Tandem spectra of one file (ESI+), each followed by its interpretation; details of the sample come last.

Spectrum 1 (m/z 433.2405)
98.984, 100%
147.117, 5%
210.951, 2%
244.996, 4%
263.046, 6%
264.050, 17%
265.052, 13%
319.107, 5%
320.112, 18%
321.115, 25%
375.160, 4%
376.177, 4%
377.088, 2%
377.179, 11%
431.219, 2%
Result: Losses from the precursor: C4H8 to 377.179. Fragments with one fitting formula: 147.117 C11H15+. No formula scored well. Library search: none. tR 816 s.

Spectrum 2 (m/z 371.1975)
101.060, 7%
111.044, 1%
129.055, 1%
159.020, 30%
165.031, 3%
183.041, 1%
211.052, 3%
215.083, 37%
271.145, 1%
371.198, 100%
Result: Reads as metal adduct ion. tR 818 s.

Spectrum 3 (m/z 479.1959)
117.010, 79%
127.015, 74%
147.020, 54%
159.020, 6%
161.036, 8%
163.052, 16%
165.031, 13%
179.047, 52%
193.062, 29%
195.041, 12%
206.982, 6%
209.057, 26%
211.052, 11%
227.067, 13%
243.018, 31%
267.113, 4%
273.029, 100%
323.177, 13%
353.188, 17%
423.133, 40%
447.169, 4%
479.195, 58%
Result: C21H37O8P2+; most likely C21H36O8P2 as [M+H]+. No structure assigned. tR 827 s.
Annotated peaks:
479.195 C21H37O8P2+ precursor
447.169 C20H33O7P2+ (loss of CH4O)
423.133 C17H29O8P2+ (loss of C4H8)
353.188 C19H30O4P+ (loss of C2H7O4P)
323.177 C18H28O3P+ (loss of C3H9O5P)
273.029 C7H15O7P2+
267.113 C14H20O3P+
243.018 C6H13O6P2+
211.052 C10H12O3P+
209.057 C7H14O5P+
206.982 C2H9O7P2+
195.041 C6H12O5P+
193.062 C7H14O4P+
179.047 C6H12O4P+
165.031 C5H10O4P+
163.052 C6H12O3P+
161.036 C6H10O3P+
159.020 C6H8O3P+
147.020 C5H8O3P+
127.015 C2H8O4P+
Candidates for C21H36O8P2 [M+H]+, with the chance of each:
COP(=O)(OC)OCC1(CO)COP(Oc2ccc(C(C)(C)C)cc2C(C)(C)C)OC1 (in silico) 0.13
not listed 0.87

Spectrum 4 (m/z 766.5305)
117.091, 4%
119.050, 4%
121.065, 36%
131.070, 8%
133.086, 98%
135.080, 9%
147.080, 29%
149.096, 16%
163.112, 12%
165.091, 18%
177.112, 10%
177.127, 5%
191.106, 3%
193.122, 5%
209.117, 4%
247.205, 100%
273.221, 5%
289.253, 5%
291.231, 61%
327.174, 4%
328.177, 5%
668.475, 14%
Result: Tentatively CCCCCCCCCc1ccc(OCCOCCOCCOCCOCCOCCOCCOCCOCCOCCOCCOCCO)cc1 or a related isomer (C39H72O13, [M+NH4]+). Class: Phenol ethers. tR 828 s.
Annotated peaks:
668.475 C37H66NO9+ (loss of C2H10O4)
327.174 C24H23O+
291.231 C19H31O2+
289.253 C20H33O+
273.221 C19H29O+
247.205 C17H27O+
193.122 C12H17O2+
177.127 C12H17O+
177.112 C8H17O4+
165.091 C10H13O2+
163.112 C11H15O+
149.096 C10H13O+
147.080 C10H11O+
135.080 C9H11O+
133.086 C6H13O3+
131.070 C6H11O3+
121.065 C8H9O+
Candidates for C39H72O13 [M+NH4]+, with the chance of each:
CCCCCCCCCc1ccc(OCCOCCOCCOCCOCCOCCOCCOCCOCCOCCOCCOCCO)cc1 0.36
CCC(C)CCC(CC)c1ccc(OCCOCCOCCOCCOCCOCCOCCOCCOCCOCCOCCOCCO)cc1 0.04
CCCCCCC(C)(C)c1ccc(OCCOCCOCCOCCOCCOCCOCCOCCOCCOCCOCCOCCO)cc1 0.03
not listed 0.57

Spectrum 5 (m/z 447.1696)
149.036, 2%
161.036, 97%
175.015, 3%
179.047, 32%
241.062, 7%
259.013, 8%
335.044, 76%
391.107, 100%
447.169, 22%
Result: Losses from the precursor: C4H8 to 391.107. Formula candidates: C20H33O7P2+, score 0.40; C25H29NaO4P+, score 0.09. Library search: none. tR 830 s.

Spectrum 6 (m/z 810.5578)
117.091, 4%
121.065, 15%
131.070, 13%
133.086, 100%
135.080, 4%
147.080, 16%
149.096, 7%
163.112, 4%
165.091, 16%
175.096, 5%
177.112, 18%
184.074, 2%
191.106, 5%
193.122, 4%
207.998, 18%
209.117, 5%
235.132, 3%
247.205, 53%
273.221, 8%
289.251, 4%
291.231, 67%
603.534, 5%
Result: Tentatively CCCCCCCCCc1ccc(OCCOCCOCCOCCOCCOCCOCCOCCOCCOCCOCCOCCOCCO)cc1 or a related isomer (C41H76O14, [M+NH4]+). Class: Phenol ethers. tR 831 s.
Annotated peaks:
603.534 C39H71O4+
291.231 C19H31O2+
289.251 C20H33O+
273.221 C19H29O+
247.205 C17H27O+
209.117 C12H17O3+
193.122 C12H17O2+
191.106 C12H15O2+
177.112 C8H17O4+
175.096 C8H15O4+
165.091 C10H13O2+
163.112 C11H15O+
149.096 C10H13O+
147.080 C10H11O+
135.080 C9H11O+
133.086 C6H13O3+
131.070 C6H11O3+
121.065 C8H9O+
117.091 C6H13O2+
Candidates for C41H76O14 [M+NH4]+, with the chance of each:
CCCCCCCCCc1ccc(OCCOCCOCCOCCOCCOCCOCCOCCOCCOCCOCCOCCOCCO)cc1 0.38
CCC(C)CCC(CC)c1ccc(OCCOCCOCCOCCOCCOCCOCCOCCOCCOCCOCCOCCOCCO)cc1 0.06
CCCCCCC(C)(C)c1ccc(OCCOCCOCCOCCOCCOCCOCCOCCOCCOCCOCCOCCOCCO)cc1 0.05
CCCCCC(C)(CC)c1ccc(OCCOCCOCCOCCOCCOCCOCCOCCOCCOCCOCCOCCOCCO)cc1 0.04
not listed 0.47

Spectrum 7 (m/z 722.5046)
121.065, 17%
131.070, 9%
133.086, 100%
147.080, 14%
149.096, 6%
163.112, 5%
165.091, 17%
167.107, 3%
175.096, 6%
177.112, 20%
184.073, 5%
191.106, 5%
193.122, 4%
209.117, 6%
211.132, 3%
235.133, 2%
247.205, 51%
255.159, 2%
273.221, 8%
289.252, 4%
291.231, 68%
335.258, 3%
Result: Tentatively CCCCCCCCCc1ccc(OCCOCCOCCOCCOCCOCCOCCOCCOCCOCCOCCO)cc1 or a related isomer (C37H68O12, [M+NH4]+). Class: Phenol ethers. tR 838 s.
Annotated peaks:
291.231 C19H31O2+
273.221 C19H29O+
247.205 C17H27O+
209.117 C12H17O3+
193.122 C12H17O2+
191.106 C12H15O2+
177.112 C8H17O4+
175.096 C8H15O4+
165.091 C10H13O2+
163.112 C11H15O+
149.096 C10H13O+
147.080 C10H11O+
133.086 C6H13O3+
131.070 C6H11O3+
121.065 C8H9O+
Candidates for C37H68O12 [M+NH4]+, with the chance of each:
CCCCCCCCCc1ccc(OCCOCCOCCOCCOCCOCCOCCOCCOCCOCCOCCO)cc1 0.34
CCCCCCC(C)(C)c1ccc(OCCOCCOCCOCCOCCOCCOCCOCCOCCOCCOCCO)cc1 0.05
CCC(C)CCC(CC)c1ccc(OCCOCCOCCOCCOCCOCCOCCOCCOCCOCCOCCO)cc1 0.05
CCCCCC(C)(CC)c1ccc(OCCOCCOCCOCCOCCOCCOCCOCCOCCOCCOCCO)cc1 0.04
not listed 0.52

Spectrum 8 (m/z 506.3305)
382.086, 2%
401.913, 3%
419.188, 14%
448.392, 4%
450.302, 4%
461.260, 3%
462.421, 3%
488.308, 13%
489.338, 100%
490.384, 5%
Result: Tentative composition C29H47NO4P+. What was isolated is the M+2 isotope of that ion. tR 842 s.

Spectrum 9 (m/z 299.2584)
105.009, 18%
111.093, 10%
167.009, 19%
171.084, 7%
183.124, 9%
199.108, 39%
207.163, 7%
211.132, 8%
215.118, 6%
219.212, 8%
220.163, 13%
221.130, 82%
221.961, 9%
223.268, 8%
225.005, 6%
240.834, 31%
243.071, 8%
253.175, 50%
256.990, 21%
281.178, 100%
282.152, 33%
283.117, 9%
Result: Tentative composition C18H35O3+. This scan alone may not settle the call. Much of the strong signal is not assigned to this ion. tR 843 s.

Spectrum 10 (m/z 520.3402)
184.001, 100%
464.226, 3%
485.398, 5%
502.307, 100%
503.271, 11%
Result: Tentatively the lipid LPC 18:2 (C26H50NO7P, [M+H]+). tR 846 s.
Annotated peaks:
502.307 C26H47O7P+•
184.001 C3H7NO6P+

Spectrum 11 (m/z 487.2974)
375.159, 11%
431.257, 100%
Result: The ion is C29H44O4P+. This scan alone may not settle the call. Much of the strong signal is not assigned to this ion. tR 848 s.

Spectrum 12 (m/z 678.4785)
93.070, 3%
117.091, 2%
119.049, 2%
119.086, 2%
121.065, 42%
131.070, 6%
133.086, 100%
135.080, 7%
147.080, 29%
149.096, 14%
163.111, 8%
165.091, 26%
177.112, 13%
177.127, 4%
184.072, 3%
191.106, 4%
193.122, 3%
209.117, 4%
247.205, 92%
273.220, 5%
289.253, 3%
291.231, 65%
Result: Tentatively CCCCCCCCCc1ccc(OCCOCCOCCOCCOCCOCCOCCOCCOCCOCCO)cc1 or a related isomer (C35H64O11, [M+NH4]+). Class: Phenol ethers. tR 849 s.
Annotated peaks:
291.231 C19H31O2+
273.220 C19H29O+
247.205 C17H27O+
209.117 C12H17O3+
177.112 C8H17O4+
165.091 C10H13O2+
163.111 C11H15O+
149.096 C10H13O+
147.080 C10H11O+
135.080 C9H11O+
133.086 C6H13O3+
131.070 C6H11O3+
121.065 C8H9O+
Candidates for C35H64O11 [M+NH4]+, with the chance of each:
CCCCCCCCCc1ccc(OCCOCCOCCOCCOCCOCCOCCOCCOCCOCCO)cc1 0.27
CC(C)CC(C)CC(C)c1ccc(OCCOCCOCCOCCOCCOCCOCCOCCOCCOCCO)cc1 0.06
CCC(C)CCC(CC)c1ccc(OCCOCCOCCOCCOCCOCCOCCOCCOCCOCCO)cc1 0.06
CCCCCCC(C)(C)c1ccc(OCCOCCOCCOCCOCCOCCOCCOCCOCCOCCO)cc1 0.04
CC(C)CCCCCCc1ccc(OCCOCCOCCOCCOCCOCCOCCOCCOCCOCCO)cc1 0.03
not listed 0.54

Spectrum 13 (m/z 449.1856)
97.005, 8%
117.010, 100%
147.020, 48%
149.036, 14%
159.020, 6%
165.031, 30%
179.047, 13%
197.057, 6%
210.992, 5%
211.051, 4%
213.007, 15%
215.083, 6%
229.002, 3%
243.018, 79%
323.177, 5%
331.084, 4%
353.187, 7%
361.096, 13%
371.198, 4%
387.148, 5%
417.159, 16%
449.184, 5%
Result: Tentative composition C20H35O7P2+. tR 852 s.
Annotated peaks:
449.184 C20H35O7P2+ precursor
417.159 C19H31O6P2+ (loss of CH4O)
387.148 C18H29O5P2+ (loss of C2H6O2)
361.096 C15H23O6P2+ (loss of C5H12O)
353.187 C19H30O4P+ (loss of CH5O3P)
331.084 C14H21O5P2+ (loss of C6H14O2)
323.177 C18H28O3P+ (loss of C2H7O4P)
243.018 C6H13O6P2+
215.083 C10H16O3P+
213.007 C5H11O5P2+
210.992 C5H9O5P2+
179.047 C6H12O4P+
165.031 C5H10O4P+
159.020 C6H8O3P+
149.036 C5H10O3P+
147.020 C5H8O3P+
97.005 CH6O3P+

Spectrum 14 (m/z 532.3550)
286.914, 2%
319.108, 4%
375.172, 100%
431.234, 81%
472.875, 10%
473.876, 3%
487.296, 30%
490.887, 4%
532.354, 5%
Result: Losses from the precursor: C2H7N to 487.296. Formula candidates: C31H51NO4P+, score 0.77. Top candidate: [M+H]+ of C31H50NO4P. Assuming C31H51NO4P+: fragment formulas: 487.296 C29H44O4P+, 431.234 C25H36O4P+, 375.172 C21H28O4P+. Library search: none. tR 853 s.

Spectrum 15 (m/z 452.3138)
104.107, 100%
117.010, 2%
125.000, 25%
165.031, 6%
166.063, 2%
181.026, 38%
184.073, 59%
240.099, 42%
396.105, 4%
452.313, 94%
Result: C22H47NO6P+; most likely C22H46NO6P as [M+H]+. No structure assigned. Class: Glycerophospholipids. tR 855 s.
Annotated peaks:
452.313 C22H47NO6P+ precursor
240.099 C8H19NO5P+
184.073 C5H15NO4P+
181.026 C5H10O5P+
165.031 C5H10O4P+
125.000 C2H6O4P+
104.107 C5H14NO+

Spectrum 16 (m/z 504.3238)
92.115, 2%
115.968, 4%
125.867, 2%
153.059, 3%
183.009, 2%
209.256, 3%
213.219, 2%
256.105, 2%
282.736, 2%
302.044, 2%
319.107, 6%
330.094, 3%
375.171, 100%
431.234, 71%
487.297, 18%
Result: Tentative composition C29H47NO4P+. tR 867 s.
Annotated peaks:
487.297 C29H44O4P+ (loss of NH3)
431.234 C25H36O4P+ (loss of C4H11N)
375.171 C21H28O4P+ (loss of C8H19N)
Candidates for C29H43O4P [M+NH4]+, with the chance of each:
CC(C)(C)c1cc2c(c(C(C)(C)C)c1)OP(=O)(O)Oc1c(cc(C(C)(C)C)cc1C(C)(C)C)C2 0.38
not listed 0.62

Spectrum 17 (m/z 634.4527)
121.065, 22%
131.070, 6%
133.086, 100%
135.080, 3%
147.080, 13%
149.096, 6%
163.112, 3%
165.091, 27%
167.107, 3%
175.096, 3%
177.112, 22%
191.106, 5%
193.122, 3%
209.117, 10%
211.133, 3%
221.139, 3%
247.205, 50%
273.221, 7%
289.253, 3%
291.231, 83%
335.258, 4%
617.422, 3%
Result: [M+NH4]+ of C33H60O10; best candidate, uncertain: Nonoxynol-9, CCCCCCCCCc1ccc(OCCOCCOCCOCCOCCOCCOCCOCCOCCO)cc1. Class: Phenol ethers. tR 868 s.
Annotated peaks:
335.258 C21H35O3+
291.231 C19H31O2+
273.221 C19H29O+
247.205 C17H27O+
209.117 C12H17O3+
191.106 C12H15O2+
177.112 C8H17O4+
165.091 C10H13O2+
149.096 C10H13O+
147.080 C10H11O+
133.086 C6H13O3+
131.070 C6H11O3+
121.065 C8H9O+
Candidates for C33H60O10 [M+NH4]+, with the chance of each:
Nonoxynol-9, CCCCCCCCCc1ccc(OCCOCCOCCOCCOCCOCCOCCOCCOCCO)cc1 0.52
CCC(C)CCC(CC)c1ccc(OCCOCCOCCOCCOCCOCCOCCOCCOCCO)cc1 0.07
CCC(C)CC(C)(CC)c1ccc(OCCOCCOCCOCCOCCOCCOCCOCCOCCO)cc1 0.06
CCCCCCC(C)(C)c1ccc(OCCOCCOCCOCCOCCOCCOCCOCCOCCO)cc1 0.05
not listed 0.30

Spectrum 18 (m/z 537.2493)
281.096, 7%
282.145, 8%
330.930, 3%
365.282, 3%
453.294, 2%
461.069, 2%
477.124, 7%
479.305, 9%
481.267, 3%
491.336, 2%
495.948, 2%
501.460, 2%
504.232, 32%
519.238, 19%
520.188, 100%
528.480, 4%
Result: Reads as siloxane background ion. This scan alone may not settle the call. tR 869 s.

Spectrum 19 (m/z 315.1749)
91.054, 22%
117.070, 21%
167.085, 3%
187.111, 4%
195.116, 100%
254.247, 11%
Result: Tentative composition C23H23O+. tR 872 s.
Annotated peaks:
195.116 C15H15+ (loss of C8H8O)
117.070 C9H9+ (loss of C14H14O)
91.054 C7H7+
Candidates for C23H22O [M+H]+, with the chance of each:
1,3,4-triphenylpentan-1-one, CC(c1ccccc1)C(CC(=O)c1ccccc1)c1ccccc1 0.09
1,3,5-triphenylpentan-1-one, O=C(CC(CCc1ccccc1)c1ccccc1)c1ccccc1 0.04
CCC(CC(=O)c1ccccc1)(c1ccccc1)c1ccccc1 (in silico) 0.03
not listed 0.84

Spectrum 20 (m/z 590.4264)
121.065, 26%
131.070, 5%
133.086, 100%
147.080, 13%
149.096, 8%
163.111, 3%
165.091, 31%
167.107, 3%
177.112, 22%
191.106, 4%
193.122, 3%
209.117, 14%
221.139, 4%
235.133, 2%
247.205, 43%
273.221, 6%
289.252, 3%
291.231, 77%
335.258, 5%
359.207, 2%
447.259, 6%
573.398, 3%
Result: Tentatively CCCCCCCCCc1ccc(OCCOCCOCCOCCOCCOCCOCCOCCO)cc1 or a related isomer (C31H56O9, [M+NH4]+). tR 875 s.
Annotated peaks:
447.259 C22H39O9+ (loss of C9H21N)
291.231 C19H31O2+
273.221 C19H29O+
247.205 C17H27O+
209.117 C12H17O3+
191.106 C12H15O2+
165.091 C10H13O2+
149.096 C10H13O+
147.080 C10H11O+
131.070 C6H11O3+
121.065 C8H9O+
Candidates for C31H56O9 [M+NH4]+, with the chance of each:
CCCCCCCCCc1ccc(OCCOCCOCCOCCOCCOCCOCCOCCO)cc1 0.32
CCCCCCC(C)(C)c1ccc(OCCOCCOCCOCCOCCOCCOCCOCCO)cc1 0.06
CCC(C)CCC(CC)c1ccc(OCCOCCOCCOCCOCCOCCOCCOCCO)cc1 0.04
CCCCC(CCCC)c1ccc(OCCOCCOCCOCCOCCOCCOCCOCCO)cc1 0.04
CCCCCC(C)(CC)c1ccc(OCCOCCOCCOCCOCCOCCOCCOCCO)cc1 0.03
not listed 0.51

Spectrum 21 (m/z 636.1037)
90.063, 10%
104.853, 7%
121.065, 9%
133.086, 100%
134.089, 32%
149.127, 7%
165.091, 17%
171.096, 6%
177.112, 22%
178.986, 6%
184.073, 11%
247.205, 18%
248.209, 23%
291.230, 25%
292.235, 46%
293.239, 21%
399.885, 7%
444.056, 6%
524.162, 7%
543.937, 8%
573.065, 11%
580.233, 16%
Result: Fragments with one fitting formula: 133.086 C6H13O3+, 121.065 C8H9O+. Possible markers: 133.086 (polyethylene glycol unit). No formula scored well. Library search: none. tR 877 s.

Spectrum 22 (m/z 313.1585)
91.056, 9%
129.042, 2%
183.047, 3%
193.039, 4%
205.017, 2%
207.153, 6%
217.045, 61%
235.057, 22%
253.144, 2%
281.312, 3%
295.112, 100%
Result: The ion is C23H21O+. This scan alone may not settle the call. Much of the strong signal is not assigned to this ion. tR 880 s.

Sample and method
Source: Homo sapiens
MS platform: LTQ Orbitrap Velos
Sample metadata: method: lipidomics LC-MS/MS, positive mode, C18 column, LTQ Orbitrap Velos; treatment: mock infection; strain: Calu-3; extract: MPLEx chloroform/methanol, organic phase (lipids); time: 48 h; material: cultured lung cells, lipid extract
Data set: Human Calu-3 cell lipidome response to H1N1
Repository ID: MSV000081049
